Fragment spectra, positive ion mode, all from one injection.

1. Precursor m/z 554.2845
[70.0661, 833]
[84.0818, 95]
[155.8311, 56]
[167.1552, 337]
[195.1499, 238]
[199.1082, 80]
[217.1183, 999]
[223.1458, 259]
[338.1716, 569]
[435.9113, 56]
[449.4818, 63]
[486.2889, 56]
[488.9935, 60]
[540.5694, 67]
By mass alone: 167.1552 C10H19N2+, 84.0818 C5H10N+, 70.0661 C4H8N+. Commonly read as 70.0661 (proline immonium), though other structures fit. Formula: undetermined. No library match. RT = 876 s

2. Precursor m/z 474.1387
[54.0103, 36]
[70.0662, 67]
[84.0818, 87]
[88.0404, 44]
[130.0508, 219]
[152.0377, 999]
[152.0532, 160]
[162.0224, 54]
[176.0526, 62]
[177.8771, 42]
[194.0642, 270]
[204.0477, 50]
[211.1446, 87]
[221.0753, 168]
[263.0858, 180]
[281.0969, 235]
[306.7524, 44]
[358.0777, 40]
By mass alone: 84.0818 C5H10N+, 70.0662 C4H8N+. Formula: undetermined. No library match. RT = 876 s

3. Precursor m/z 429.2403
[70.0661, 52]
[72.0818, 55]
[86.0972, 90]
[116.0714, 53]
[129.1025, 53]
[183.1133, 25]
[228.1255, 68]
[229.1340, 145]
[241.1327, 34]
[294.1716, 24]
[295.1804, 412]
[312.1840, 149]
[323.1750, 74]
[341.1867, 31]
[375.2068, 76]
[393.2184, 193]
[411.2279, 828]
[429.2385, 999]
By mass alone: 116.0714 C5H10NO2+, 86.0972 C5H12N+, 72.0818 C4H10N+, 70.0661 C4H8N+. Formula: undetermined. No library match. RT = 882 s

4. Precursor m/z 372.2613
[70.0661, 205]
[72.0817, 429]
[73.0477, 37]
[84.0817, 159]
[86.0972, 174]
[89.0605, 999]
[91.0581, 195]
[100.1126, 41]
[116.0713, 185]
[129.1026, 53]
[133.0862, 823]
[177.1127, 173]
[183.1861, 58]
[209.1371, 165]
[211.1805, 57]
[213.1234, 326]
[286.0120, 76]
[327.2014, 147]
By mass alone: 116.0713 C5H10NO2+, 89.0605 C4H9O2+, 86.0972 C5H12N+, 84.0817 C5H10N+, 72.0817 C4H10N+, 70.0661 C4H8N+. Commonly read as 89.0605 (polyethylene glycol unit), 86.0972 (leucine or isoleucine immonium), 84.0817 (lysine or pipecolate immonium), though other structures fit. Formula: undetermined. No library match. RT = 890 s

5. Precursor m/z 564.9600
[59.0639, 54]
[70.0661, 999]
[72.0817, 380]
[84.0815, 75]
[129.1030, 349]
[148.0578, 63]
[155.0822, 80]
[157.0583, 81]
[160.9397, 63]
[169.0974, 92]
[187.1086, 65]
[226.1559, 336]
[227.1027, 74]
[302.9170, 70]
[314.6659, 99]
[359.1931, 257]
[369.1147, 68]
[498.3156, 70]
By mass alone: 84.0815 C5H10N+, 72.0817 C4H10N+, 70.0661 C4H8N+. Commonly read as 70.0661 (proline immonium), though other structures fit. Formula: undetermined. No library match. RT = 895 s

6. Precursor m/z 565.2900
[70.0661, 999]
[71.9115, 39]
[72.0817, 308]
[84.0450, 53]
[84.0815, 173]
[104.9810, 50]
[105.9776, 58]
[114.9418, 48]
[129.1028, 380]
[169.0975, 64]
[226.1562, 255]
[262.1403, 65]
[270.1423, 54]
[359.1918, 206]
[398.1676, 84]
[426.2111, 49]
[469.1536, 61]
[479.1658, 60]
By mass alone: 84.0815 C5H10N+, 84.0450 C4H6NO+, 72.0817 C4H10N+, 70.0661 C4H8N+. Commonly read as 84.0815 (lysine or pipecolate immonium), 70.0661 (proline immonium), though other structures fit. Formula: undetermined. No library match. RT = 898 s

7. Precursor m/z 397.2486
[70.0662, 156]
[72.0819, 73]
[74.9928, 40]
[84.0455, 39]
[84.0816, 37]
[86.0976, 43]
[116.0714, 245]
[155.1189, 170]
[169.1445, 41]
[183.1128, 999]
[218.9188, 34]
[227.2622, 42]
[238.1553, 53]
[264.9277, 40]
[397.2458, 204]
By mass alone: 116.0714 C5H10NO2+, 72.0819 C4H10N+, 70.0662 C4H8N+. Commonly read as 70.0662 (proline immonium), though other structures fit. Formula: undetermined. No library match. RT = 904 s

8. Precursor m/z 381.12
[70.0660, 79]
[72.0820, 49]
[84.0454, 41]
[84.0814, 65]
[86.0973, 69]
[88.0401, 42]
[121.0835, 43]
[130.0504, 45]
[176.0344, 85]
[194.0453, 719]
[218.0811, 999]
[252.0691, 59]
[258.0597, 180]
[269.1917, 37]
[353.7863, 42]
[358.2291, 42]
By mass alone: 86.0973 C5H12N+, 84.0814 C5H10N+, 70.0660 C4H8N+. Formula: undetermined. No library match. RT = 908 s

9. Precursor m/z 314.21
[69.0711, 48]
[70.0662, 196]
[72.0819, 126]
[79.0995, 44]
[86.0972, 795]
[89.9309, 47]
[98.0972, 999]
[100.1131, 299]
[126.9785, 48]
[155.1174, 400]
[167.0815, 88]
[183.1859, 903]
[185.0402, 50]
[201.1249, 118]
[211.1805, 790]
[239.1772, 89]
By mass alone: 100.1131 C6H14N+, 98.0972 C6H12N+, 86.0972 C5H12N+, 72.0819 C4H10N+, 70.0662 C4H8N+. Commonly read as 86.0972 (leucine or isoleucine immonium), 70.0662 (proline immonium), though other structures fit. Formula: undetermined. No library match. RT = 910 s

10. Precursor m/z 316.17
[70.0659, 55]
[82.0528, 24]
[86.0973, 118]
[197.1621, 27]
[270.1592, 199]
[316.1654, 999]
By mass alone: 86.0973 C5H12N+, 70.0659 C4H8N+. Commonly read as 86.0973 (leucine or isoleucine immonium), 70.0659 (proline immonium), though other structures fit. Formula: undetermined. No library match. RT = 912 s

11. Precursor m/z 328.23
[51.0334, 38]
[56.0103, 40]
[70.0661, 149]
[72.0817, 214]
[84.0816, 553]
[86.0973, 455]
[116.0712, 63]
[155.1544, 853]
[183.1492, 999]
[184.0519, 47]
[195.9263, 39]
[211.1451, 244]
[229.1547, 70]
By mass alone: 155.1544 C9H19N2+, 116.0712 C5H10NO2+, 86.0973 C5H12N+, 84.0816 C5H10N+, 72.0817 C4H10N+, 70.0661 C4H8N+. Commonly read as 86.0973 (leucine or isoleucine immonium), 84.0816 (lysine or pipecolate immonium), though other structures fit. Formula: undetermined. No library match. RT = 914 s

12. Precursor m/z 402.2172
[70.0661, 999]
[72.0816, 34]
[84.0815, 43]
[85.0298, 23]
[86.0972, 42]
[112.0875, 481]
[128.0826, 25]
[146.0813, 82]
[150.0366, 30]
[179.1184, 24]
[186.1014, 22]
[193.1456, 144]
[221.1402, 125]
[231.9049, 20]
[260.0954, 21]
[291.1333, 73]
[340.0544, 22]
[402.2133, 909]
By mass alone: 146.0813 C6H12NO3+, 70.0661 C4H8N+. Commonly read as 70.0661 (proline immonium), though other structures fit. Formula: undetermined. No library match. RT = 915 s

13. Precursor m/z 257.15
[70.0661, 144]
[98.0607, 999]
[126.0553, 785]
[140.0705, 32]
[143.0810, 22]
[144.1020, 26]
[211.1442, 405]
By mass alone: 70.0661 C4H8N+. Formula: undetermined. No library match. RT = 916 s

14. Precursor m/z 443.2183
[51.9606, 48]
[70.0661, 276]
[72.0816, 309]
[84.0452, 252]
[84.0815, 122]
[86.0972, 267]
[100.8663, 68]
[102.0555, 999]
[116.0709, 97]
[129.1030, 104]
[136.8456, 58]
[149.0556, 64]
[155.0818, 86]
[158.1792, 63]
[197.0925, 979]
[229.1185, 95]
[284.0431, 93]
By mass alone: 116.0709 C5H10NO2+, 102.0555 C4H8NO2+, 86.0972 C5H12N+, 84.0815 C5H10N+, 84.0452 C4H6NO+, 72.0816 C4H10N+, 70.0661 C4H8N+. Commonly read as 86.0972 (leucine or isoleucine immonium), 84.0452 (glutamate or glutamine fragment), 70.0661 (proline immonium), though other structures fit. Formula: undetermined. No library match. RT = 917 s

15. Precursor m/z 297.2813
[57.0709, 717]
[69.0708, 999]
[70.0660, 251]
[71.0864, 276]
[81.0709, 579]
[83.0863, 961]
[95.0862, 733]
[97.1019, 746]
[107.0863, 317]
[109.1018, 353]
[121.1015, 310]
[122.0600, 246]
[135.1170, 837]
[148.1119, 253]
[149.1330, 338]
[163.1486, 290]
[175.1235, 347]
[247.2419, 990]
By mass alone: 109.1018 C8H13+, 97.1019 C7H13+, 95.0862 C7H11+, 83.0863 C6H11+, 81.0709 C6H9+, 71.0864 C5H11+, 70.0660 C4H8N+, 69.0708 C5H9+, 57.0709 C4H9+. Commonly read as 70.0660 (proline immonium), though other structures fit. Formula: undetermined. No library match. RT = 917 s

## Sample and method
Source: Streptomyces coelicolor
Acquired on: Diones UltiMate 3000
Preparation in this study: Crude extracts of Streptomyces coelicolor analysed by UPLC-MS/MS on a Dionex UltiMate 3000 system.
Title: Streptomyces data August 2019
